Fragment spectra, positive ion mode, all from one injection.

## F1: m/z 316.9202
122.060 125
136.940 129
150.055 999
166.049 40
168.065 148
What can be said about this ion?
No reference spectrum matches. No confident formula. RT = 1.3 min

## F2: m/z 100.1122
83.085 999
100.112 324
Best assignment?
Ion formula C6H14N+; adduct and structure open. This scan alone may not settle the call. RT = 2.1 min.
Annotated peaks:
- m/z 100.112 C6H14N+ precursor
- m/z 83.085 C6H11+ (NH3 lost)

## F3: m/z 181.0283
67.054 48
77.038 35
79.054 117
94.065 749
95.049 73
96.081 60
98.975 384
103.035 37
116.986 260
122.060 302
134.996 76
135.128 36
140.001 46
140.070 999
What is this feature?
Likely calcium adduct ion: CaC6H9N2O2+. This scan alone may not settle the call. RT = 1.5 min

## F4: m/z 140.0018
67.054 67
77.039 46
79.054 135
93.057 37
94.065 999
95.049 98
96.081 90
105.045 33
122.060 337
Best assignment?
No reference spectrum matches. No confident formula. RT = 1.4 min

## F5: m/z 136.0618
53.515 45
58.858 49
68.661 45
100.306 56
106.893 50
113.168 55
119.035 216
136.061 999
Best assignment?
Ion formula C5H6N5+; adduct and structure open. This scan alone may not settle the call. RT = 3.6 min

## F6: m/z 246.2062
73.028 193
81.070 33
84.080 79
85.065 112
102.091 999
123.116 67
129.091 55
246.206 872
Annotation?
[M+H]+ of C13H27NO3, probably CC1(C)CC(OCCO)CC(C)(C)N1CCO. RT = 1.2 min.
Possible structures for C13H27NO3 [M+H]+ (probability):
- CC1(C)CC(OCCO)CC(C)(C)N1CCO: 71%
- 1,3-bis(2-hydroxyethyl)-2,2,6,6-tetramethylpiperidin-4-ol, CC1(C)CC(O)C(CCO)C(C)(C)N1CCO: 3%
- other: 26%
Annotated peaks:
- m/z 246.206 C13H28NO3+ precursor
- m/z 129.091 C7H13O2+
- m/z 123.116 C9H15+
- m/z 102.091 C5H12NO+
- m/z 85.065 C5H9O+
- m/z 84.080 C5H10N+ tetrahydropyridinium (piperidine type)
- m/z 73.028 C3H5O2+

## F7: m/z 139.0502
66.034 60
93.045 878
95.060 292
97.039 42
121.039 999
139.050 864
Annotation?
[M+H]+ of C6H6N2O2, probably Urocanic acid, O=C(O)C=Cc1cnc[nH]1. Class: Azoles. RT = 1.5 min.
Possible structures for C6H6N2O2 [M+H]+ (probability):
- Urocanic acid, O=C(O)C=Cc1cnc[nH]1: 80%
- other: 20%
Annotated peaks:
- m/z 139.050 C6H7N2O2+ precursor
- m/z 121.039 C6H5N2O+ (H2O lost)
- m/z 97.039 C4H5N2O+ (C2H2O lost)
- m/z 95.060 C5H7N2+ (CO2 lost)
- m/z 93.045 C5H5N2+ (CH2O2 lost)
- m/z 66.034 C4H4N+ (C2H3NO2 lost)

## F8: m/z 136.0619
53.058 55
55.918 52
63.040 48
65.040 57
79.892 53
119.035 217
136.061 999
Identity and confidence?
Ion formula C5H6N5+; adduct and structure open. RT = 3.8 min

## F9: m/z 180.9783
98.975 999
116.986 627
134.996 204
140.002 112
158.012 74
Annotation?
Reads as inorganic or metal-containing ion. RT = 1.1 min

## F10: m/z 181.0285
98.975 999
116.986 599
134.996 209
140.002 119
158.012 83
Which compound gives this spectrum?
Likely calcium adduct ion: CaC6H9N2O2+. RT = 3.0 min

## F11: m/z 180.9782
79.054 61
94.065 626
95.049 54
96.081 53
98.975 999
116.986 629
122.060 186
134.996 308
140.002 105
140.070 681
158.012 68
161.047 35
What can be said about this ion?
Reads as inorganic or metal-containing ion. RT = 1.5 min

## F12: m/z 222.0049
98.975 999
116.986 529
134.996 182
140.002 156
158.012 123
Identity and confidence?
Likely calcium adduct ion: CaC6H9NO4Na+. RT = 1.4 min

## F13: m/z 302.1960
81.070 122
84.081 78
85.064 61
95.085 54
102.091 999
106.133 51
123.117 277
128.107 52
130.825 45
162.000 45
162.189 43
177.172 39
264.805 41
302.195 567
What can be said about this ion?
[M+H]+ of C15H27NO5; best candidate, uncertain: CC1(C)CC(OC(=O)CCC(=O)O)CC(C)(C)N1CCO. RT = 1.2 min.
Possible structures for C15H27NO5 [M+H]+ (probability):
- CC1(C)CC(OC(=O)CCC(=O)O)CC(C)(C)N1CCO: 62%
- CC1(C)CC(O)CC(C)(C)N1CCOC(=O)CCC(=O)O: 5%
- CCON1C(C)(C)CC(OC(=O)CCC(=O)O)CC1(C)C: 4%
- CC(O)N1C(C)(C)CC(OC(=O)CCC(=O)O)CC1(C)C: 3%
- other: 26%
Annotated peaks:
- m/z 302.195 C15H28NO5+ precursor
- m/z 128.107 C7H14NO+
- m/z 123.117 C9H15+
- m/z 102.091 C5H12NO+
- m/z 95.085 C7H11+
- m/z 85.064 C5H9O+
- m/z 84.081 C5H10N+
- m/z 81.070 C6H9+

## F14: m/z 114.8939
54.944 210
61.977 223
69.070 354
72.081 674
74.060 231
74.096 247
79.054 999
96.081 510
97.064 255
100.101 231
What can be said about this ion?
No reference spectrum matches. No confident formula. RT = 1.8 min

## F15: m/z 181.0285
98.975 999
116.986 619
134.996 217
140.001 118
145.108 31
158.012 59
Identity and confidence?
Likely calcium adduct ion: CaC6H9N2O2+. RT = 2.4 min

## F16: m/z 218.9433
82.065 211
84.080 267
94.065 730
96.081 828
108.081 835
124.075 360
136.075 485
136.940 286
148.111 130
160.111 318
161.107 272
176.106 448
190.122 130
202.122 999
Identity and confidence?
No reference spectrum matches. No confident formula. RT = 1.0 min

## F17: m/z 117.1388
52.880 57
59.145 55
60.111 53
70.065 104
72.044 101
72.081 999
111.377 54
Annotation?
[M+H]+ of C6H16N2, probably Tetramethylethylenediamine, CN(C)CCN(C)C. Class: Organonitrogen compounds. RT = 2.6 min.
Possible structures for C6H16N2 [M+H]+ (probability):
- Tetramethylethylenediamine, CN(C)CCN(C)C: 79%
- N,N'-Diethylethylenediamine, CCNCCNCC: 4%
- other: 17%
Annotated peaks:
- m/z 72.081 C4H10N+ (C2H7N lost)

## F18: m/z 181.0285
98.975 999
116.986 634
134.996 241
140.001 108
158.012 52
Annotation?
Likely calcium adduct ion: CaC6H9N2O2+. RT = 3.5 min

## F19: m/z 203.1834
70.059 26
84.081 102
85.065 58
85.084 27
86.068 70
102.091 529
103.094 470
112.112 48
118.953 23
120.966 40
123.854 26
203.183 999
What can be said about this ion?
[M+H]+ of C11H23NO2, probably 4-Hydroxy-1-(2-hydroxyethyl)-2,2,6,6-tetramethylpiperidine, CC1(C)CC(O)CC(C)(C)N1CCO. Class: Piperidines. What was isolated is the M+1 isotope of that ion. RT = 1.4 min

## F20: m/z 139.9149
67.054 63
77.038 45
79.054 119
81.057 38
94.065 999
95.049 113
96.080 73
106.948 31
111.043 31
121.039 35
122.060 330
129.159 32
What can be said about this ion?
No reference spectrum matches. No confident formula. RT = 1.6 min

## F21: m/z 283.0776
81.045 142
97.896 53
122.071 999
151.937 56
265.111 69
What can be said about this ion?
Ion formula probably C12H16ClN4S+. RT = 2.6 min.
Possible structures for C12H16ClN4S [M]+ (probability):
- beclotiamine ion, Cc1ncc(C[n+]2csc(CCCl)c2C)c(N)n1: 30%
- other: 70%
Annotated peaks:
- m/z 122.071 C6H8N3+
- m/z 81.045 C4H5N2+

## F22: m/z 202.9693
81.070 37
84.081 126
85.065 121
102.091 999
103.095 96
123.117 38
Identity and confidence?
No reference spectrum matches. No confident formula. RT = 1.4 min

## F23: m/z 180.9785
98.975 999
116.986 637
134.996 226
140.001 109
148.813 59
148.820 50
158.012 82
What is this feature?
Reads as inorganic or metal-containing ion. RT = 2.4 min

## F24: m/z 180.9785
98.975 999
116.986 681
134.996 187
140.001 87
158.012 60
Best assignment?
Reads as inorganic or metal-containing ion. RT = 2.9 min

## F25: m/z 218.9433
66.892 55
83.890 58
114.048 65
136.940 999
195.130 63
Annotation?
Reads as inorganic or metal-containing ion. RT = 1.3 min

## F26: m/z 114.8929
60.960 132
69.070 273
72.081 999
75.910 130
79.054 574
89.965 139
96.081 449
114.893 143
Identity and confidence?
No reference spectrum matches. No confident formula. RT = 1.1 min

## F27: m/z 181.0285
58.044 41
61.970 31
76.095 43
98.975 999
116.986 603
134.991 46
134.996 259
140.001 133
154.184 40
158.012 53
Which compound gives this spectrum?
Likely calcium adduct ion: CaC6H9N2O2+. RT = 1.9 min

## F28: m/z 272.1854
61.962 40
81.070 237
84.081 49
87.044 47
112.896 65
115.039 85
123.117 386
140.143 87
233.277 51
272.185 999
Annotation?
Tentatively COC(=O)CCC(=O)OC1CC(C)(C)NC(C)(C)C1 or a related isomer (C14H25NO4, [M+H]+). RT = 1.1 min.
Possible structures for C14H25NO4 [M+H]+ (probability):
- COC(=O)CCC(=O)OC1CC(C)(C)NC(C)(C)C1: 38%
- CC1(C)CC(OC(=O)CCCC(=O)O)CC(C)(C)N1: 37%
- other: 25%
Annotated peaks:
- m/z 272.185 C14H26NO4+ precursor
- m/z 140.143 C9H18N+
- m/z 123.117 C9H15+
- m/z 115.039 C5H7O3+
- m/z 87.044 C4H7O2+
- m/z 84.081 C5H10N+
- m/z 81.070 C6H9+

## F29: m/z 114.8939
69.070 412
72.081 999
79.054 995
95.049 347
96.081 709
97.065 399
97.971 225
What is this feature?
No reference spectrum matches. No confident formula. RT = 2.8 min

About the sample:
Instrument: Thermo Fusion
Method: positive ion mode
Run type: standard
Material: metabolite standards
Title: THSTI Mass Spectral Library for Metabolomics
Tags: metabolomics, standards
